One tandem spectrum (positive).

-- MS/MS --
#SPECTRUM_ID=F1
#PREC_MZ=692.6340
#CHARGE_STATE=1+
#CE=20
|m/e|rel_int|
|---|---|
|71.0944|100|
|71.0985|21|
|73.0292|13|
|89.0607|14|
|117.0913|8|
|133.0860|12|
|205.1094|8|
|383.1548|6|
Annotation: Ion formula probably C47H82NO2+. A better scan would help confirm this. Much of the strong signal is not assigned to this ion. RT 1.4 min.

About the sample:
Organism or sample type: Homo sapiens
Acquired on: Thermo Q Exactive Plus Orbitrap
Clinical group: lean
Material: adipose tissue
Sample: depot location: Visceral
Project: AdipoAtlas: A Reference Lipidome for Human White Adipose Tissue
